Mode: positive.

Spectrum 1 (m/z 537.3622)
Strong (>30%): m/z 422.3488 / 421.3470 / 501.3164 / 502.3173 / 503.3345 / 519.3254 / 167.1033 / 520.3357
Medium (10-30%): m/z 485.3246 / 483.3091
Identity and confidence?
Neutral losses: NH3 to 520.3357. Formula: undetermined. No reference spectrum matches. Elutes at 5.7 min.

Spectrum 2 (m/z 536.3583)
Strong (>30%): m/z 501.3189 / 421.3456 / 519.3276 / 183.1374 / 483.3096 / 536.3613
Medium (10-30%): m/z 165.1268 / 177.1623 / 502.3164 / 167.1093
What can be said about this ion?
Tentative composition C30H50NO7+. This scan alone may not settle the call. Elutes at 5.8 min.

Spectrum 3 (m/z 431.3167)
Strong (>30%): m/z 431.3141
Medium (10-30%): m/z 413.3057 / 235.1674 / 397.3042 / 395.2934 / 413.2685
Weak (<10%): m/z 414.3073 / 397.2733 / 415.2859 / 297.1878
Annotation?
Tentative composition C27H43O4+. Elutes at 5.8 min.

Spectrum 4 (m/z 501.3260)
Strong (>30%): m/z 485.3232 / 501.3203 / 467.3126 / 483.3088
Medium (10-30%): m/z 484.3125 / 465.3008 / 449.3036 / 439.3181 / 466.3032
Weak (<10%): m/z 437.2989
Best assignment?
Tentative composition C30H45O6+. This scan alone may not settle the call. Elutes at 5.8 min.

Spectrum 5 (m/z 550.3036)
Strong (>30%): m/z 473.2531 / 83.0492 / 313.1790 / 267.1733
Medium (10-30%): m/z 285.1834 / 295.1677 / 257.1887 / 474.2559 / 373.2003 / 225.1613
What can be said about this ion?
[M+NH4]+ of C29H40O9; a weak lead is CC=C(C)C(=O)OC1C(C)=CC23OC2(CC(C)C3OC(C)=O)C(=O)C(C)C(OC(C)=O)C2C(C1O)C2(C)C or something close to it. Elutes at 5.8 min.
Peaks: 83.0492 = C5H7O+; 257.1887 = C18H25O+; 267.1733 = C19H23O+; 285.1834 = C19H25O2+; 295.1677 = C20H23O2+; 313.1790 = C20H25O3+; 373.2003 = C22H29O5+; 473.2531 = C27H37O7+

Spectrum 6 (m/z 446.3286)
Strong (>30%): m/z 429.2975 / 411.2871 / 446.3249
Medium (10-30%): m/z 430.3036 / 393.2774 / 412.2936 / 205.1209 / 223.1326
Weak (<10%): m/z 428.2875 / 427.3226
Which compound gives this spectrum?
C27H44NO4+; most likely C27H40O4 as [M+NH4]+. No structure assigned. This scan alone may not settle the call. Elutes at 5.8 min.
Peaks: 223.1326 = C13H19O3+; 393.2774 = C27H37O2+; 411.2871 = C27H39O3+; 429.2975 = C27H41O4+; 446.3249 = C27H44NO4+ (precursor)

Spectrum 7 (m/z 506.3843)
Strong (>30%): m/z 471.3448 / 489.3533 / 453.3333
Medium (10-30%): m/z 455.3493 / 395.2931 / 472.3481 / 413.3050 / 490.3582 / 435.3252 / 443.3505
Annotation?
Tentative composition C30H52NO5+. Elutes at 5.8 min.
Peaks: 395.2931 = C27H39O2+; 413.3050 = C27H41O3+; 435.3252 = C30H43O2+; 443.3505 = C29H47O3+; 471.3448 = C30H47O4+

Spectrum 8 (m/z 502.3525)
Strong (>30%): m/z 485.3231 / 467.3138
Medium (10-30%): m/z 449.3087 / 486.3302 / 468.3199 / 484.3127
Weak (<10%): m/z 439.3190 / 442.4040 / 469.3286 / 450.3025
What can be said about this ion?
C30H48NO5+; most likely C30H44O5 as [M+NH4]+. No structure assigned. Elutes at 5.9 min.

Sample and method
Source given for the study: eudicotyledons
Mass spectrometer: Maxis II q-TOF
Preparation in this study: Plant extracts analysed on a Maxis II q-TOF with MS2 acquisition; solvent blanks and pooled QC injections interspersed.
Data set: Various plant parts
Keywords: Euphorbia, LC-MS
Accession: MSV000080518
